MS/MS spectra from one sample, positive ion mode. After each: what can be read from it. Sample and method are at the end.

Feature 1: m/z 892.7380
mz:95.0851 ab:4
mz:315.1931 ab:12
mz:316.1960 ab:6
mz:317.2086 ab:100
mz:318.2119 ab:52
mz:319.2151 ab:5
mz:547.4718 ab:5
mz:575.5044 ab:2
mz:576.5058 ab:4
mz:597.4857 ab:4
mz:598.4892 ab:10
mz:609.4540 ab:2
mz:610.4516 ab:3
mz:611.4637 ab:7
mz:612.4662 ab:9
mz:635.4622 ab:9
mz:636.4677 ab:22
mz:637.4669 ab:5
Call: Tentative composition C57H98NO6+. This scan alone may not settle the call. RT 26.2 min.

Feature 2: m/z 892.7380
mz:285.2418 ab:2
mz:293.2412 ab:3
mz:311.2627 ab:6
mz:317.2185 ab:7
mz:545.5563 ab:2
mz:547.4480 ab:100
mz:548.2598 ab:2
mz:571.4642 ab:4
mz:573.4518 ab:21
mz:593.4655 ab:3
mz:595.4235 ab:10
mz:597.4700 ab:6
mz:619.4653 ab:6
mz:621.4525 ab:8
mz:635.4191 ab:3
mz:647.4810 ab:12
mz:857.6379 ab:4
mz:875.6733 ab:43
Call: Likely formula C57H94O6 ([M+NH4]+, ion C57H98NO6+). This scan alone may not settle the call. (p = 0.86). RT 26.2 min.
Annotated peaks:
621.4525: C40H61O5+
573.4518: C36H61O5+
547.4480: C38H59O2+

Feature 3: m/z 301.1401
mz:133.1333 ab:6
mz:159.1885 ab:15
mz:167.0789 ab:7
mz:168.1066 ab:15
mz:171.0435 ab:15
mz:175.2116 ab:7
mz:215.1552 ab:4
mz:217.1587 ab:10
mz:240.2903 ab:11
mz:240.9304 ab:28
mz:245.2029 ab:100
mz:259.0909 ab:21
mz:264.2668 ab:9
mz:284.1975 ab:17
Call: Tentative composition C16H22NaO4+. This scan alone may not settle the call. RT 26.2 min.

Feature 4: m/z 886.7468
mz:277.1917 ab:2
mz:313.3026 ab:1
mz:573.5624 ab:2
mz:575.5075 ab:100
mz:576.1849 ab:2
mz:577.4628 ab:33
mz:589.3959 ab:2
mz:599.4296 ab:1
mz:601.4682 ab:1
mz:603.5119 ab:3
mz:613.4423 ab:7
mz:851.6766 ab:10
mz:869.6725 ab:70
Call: Tentative composition C55H100NO7+. This scan alone may not settle the call. Much of the strong signal is not assigned to this ion. RT 26.2 min.

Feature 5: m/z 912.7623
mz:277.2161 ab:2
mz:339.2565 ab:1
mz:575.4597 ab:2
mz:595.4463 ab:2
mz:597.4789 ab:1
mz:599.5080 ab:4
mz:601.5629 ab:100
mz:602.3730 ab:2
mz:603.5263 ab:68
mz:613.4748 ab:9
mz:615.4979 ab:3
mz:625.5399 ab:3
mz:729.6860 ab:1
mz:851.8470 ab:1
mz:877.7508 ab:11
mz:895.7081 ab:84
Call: Tentative composition C57H102NO7+. This scan alone may not settle the call. RT 26.2 min.

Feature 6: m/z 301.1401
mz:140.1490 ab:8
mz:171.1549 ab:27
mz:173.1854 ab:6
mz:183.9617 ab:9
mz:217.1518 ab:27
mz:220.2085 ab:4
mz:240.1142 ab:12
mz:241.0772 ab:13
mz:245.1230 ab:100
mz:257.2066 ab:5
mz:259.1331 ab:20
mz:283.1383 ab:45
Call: Tentative composition C16H22NaO4+. This scan alone may not settle the call. RT 26.3 min.

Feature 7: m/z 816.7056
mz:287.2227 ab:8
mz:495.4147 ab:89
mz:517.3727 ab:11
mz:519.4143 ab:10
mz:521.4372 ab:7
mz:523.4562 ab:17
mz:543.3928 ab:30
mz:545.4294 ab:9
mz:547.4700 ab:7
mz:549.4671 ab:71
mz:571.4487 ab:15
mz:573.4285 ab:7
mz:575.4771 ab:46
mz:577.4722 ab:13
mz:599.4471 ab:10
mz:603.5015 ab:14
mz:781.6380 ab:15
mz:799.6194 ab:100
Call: Tentative composition C51H94NO6+. Much of the strong signal is not assigned to this ion. RT 26.4 min.

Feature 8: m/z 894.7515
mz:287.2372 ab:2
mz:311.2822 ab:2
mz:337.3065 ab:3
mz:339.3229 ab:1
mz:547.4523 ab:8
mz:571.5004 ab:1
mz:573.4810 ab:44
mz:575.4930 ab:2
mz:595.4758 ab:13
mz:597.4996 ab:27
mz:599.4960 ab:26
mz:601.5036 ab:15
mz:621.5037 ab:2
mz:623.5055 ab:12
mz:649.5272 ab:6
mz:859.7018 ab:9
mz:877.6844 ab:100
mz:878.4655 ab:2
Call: Tentative composition C57H100NO6+. Much of the strong signal is not assigned to this ion. RT 26.4 min.

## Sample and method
Sample origin: Homo sapiens
Sample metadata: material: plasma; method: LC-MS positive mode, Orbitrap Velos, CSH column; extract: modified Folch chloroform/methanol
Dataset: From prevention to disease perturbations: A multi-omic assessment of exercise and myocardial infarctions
